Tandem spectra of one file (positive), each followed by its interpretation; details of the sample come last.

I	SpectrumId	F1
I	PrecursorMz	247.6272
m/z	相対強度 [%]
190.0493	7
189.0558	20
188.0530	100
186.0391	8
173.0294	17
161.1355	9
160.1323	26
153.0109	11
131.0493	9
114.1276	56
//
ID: No annotation. RT = 189 s

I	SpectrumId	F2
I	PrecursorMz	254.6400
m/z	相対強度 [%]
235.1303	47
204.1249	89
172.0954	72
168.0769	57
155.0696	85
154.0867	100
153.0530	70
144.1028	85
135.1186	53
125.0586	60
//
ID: Unassigned. RT = 214 s

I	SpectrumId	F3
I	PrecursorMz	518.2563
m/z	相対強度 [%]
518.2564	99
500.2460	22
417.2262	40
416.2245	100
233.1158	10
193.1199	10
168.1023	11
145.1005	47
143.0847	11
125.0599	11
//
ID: Losses from the precursor: H2O to 500.2460. Low-mass fragments fit 145.1005 C11H13+. RT = 229 s

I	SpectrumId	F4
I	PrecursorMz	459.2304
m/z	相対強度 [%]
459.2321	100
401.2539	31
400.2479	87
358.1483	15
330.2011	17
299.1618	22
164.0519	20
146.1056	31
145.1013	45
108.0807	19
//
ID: Low-mass fragments fit 145.1013 C11H13+, 108.0807 C7H10N+. RT = 234 s

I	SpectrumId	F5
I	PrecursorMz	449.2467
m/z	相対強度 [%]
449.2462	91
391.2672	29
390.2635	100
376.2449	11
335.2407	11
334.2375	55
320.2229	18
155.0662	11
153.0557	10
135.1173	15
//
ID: Low-mass fragments fit 135.1173 C10H15+. Formula candidates: C24H37N2O4S+ (score 0.09, explains 73%). RT = 237 s

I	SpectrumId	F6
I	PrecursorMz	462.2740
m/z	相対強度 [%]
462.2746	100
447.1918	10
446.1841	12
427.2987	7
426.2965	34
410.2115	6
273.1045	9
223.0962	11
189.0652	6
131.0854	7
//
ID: Losses from the precursor: HCl to 426.2965. Low-mass fragments fit 131.0854 C10H11+. RT = 329 s

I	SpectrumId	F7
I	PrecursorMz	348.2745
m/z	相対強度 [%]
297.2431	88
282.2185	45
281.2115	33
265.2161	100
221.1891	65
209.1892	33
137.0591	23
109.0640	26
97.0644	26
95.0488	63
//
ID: Formula candidates: C18H38NO5+ (score 0.65, explains 81%). Top candidate: [M+NH4]+ of C18H34O5. Assuming C18H38NO5+: peaks explained: 281.2115 C17H29O3+, 265.2161 C17H29O2+, 221.1891 C15H25O+, 137.0591 C8H9O2+, 109.0640 C7H9O+, 97.0644 C6H9O+, 95.0488 C6H7O+. RT = 337 s

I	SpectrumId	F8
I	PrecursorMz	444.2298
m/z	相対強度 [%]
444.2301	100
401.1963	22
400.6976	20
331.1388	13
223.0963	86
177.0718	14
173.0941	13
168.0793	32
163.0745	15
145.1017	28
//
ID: Low-mass fragments fit 145.1017 C11H13+. RT = 339 s

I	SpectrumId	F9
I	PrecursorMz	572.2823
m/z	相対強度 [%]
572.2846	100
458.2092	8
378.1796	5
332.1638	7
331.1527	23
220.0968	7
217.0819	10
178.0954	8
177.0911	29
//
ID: Formula candidates: C29H43NNaO9+ (score 0.14, explains 100%). RT = 360 s

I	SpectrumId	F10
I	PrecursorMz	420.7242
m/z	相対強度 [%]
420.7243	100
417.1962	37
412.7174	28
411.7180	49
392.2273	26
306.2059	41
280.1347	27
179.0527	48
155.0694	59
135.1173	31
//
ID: Low-mass fragments fit 135.1173 C10H15+. RT = 418 s

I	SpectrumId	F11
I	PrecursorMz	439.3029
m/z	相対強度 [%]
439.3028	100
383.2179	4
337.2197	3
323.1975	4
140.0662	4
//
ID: Ion formula probably C21H39N6O4+. Confidence 0.51. RT = 439 s.
Chance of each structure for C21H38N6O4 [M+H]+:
- Inogatran, NC(N)=NCCCNC(=O)C1CCCCN1C(=O)C(CC1CCCCC1)NCC(=O)O: 0.34
- other: 0.66

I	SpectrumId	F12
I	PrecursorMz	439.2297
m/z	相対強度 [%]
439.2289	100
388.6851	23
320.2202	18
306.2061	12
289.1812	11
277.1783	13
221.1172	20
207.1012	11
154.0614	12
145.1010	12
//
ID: Losses from the precursor: C6H10O5 to 277.1783. Low-mass fragments fit 145.1010 C11H13+. RT = 446 s

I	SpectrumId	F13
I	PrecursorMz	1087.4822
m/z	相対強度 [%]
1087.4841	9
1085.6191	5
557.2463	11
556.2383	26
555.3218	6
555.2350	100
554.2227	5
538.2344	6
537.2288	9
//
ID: Ion formula probably C66H64N8NaO6+. Another ion of the same compound would help confirm this. Some main peaks are unassigned, so the spectrum may be mixed. RT = 521 s

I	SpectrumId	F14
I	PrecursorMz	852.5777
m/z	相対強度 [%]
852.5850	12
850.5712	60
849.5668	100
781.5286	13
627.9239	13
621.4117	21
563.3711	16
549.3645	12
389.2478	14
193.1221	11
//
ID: Ion formula probably C45H83NNaO12+. Another ion of the same compound would help confirm this. RT = 700 s

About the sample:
Sample origin: Cyanobacteria
Acquired on: maXis
Dataset: Cyanobacteria Plate 32 33 34
